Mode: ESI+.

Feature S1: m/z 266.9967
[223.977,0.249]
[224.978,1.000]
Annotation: Reads as inorganic or metal-containing ion. This scan alone may not settle the call. Retention 3347 s.

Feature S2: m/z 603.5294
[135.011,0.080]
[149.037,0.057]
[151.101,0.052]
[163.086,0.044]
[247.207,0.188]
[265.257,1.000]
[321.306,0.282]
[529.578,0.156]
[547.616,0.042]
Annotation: The ion is C39H71O4+. This scan alone may not settle the call. Some main peaks are unassigned, so the spectrum may be mixed. Retention 3385 s.

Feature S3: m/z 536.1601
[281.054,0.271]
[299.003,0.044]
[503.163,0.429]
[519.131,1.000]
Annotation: Reads as siloxane background ion. This scan alone may not settle the call. Retention 3335 s.

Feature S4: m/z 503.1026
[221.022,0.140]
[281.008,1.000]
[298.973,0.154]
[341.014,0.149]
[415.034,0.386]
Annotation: Reads as siloxane background ion. This scan alone may not settle the call. Retention 3339 s.

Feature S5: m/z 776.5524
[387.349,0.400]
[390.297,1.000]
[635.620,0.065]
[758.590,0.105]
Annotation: Ion formula probably C45H79NO7P+. Retention 3370 s.

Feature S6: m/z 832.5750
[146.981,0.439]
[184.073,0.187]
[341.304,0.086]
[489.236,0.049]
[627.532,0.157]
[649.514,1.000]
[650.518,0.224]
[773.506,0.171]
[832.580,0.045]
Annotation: Ion formula probably C46H84NNaO8P+. Retention 3380 s.
Peak formulas, by exact mass: 832.580 precursor | 773.506 C43H75NaO8P+ loss of C3H9N | 489.236 C25H39NaO6P+ | 341.304 C21H41O3+ | 146.981 C2H5NaO4P+

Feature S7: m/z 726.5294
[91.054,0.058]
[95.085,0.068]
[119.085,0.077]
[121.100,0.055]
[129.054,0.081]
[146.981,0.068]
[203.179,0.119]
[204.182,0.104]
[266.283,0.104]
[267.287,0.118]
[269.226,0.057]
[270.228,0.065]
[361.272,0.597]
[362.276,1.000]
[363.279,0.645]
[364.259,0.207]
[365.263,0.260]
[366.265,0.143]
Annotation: Ion formula probably C41H75NO7P+. The selected precursor is its M+2 isotope peak. Retention 3320 s.

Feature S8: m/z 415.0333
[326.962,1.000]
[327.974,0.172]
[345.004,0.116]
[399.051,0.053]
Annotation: Reads as inorganic or metal-containing ion. Retention 3338 s.

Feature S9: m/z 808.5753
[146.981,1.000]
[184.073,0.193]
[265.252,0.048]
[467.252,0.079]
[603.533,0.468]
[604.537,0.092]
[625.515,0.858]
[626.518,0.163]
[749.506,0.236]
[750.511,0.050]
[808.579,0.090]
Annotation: The ion is C44H84NNaO8P+. Retention 3352 s.
Peak formulas, by exact mass: 808.579 precursor | 749.506 C41H75NaO8P+ loss of C3H9N | 603.533 C39H71O4+ | 467.252 C23H41NaO6P+ | 265.252 C18H33O+ | 146.981 C2H5NaO4P+

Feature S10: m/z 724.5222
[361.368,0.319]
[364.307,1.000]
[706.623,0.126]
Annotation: The ion is C41H75NO7P+. This scan alone may not settle the call. Retention 3361 s.

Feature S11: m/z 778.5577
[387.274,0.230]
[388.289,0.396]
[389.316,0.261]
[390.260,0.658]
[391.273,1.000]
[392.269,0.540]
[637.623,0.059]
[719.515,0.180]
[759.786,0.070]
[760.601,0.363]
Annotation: Ion formula probably C45H79NO7P+. The selected precursor is its M+2 isotope peak. Retention 3367 s.

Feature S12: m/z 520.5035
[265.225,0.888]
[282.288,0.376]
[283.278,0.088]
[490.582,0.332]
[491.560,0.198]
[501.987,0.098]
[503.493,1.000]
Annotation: The ion is C34H66NO2+. This scan alone may not settle the call. Some main peaks are unassigned, so the spectrum may be mixed. Retention 3357 s.

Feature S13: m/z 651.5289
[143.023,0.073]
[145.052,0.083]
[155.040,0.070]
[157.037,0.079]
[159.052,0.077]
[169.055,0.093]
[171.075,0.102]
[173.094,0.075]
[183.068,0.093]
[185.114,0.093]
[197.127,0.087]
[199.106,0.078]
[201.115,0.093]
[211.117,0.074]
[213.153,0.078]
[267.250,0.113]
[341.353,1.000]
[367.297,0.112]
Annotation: The ion is C43H71O4+. This scan alone may not settle the call. Some main peaks are unassigned, so the spectrum may be mixed. Retention 3379 s.

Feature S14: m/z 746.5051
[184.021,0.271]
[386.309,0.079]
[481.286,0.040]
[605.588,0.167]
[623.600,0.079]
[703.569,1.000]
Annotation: Ion formula probably C41H74NNaO7P+. This scan alone may not settle the call. Some main peaks are unassigned, so the spectrum may be mixed. Retention 3333 s.

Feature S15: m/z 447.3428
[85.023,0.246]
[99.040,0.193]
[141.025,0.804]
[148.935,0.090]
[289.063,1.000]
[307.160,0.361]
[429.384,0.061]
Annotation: Ion formula probably C28H47O4+. This scan alone may not settle the call. Some main peaks are unassigned, so the spectrum may be mixed. Retention 3393 s.

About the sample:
Source: Homo sapiens
Acquired on: LTQ Orbitrap Velos
Sample metadata: material: Calu-3 2B4 cells; method: lipidomics, positive mode; time: 3 hours; treatment: icMERS-CoV infection
Project: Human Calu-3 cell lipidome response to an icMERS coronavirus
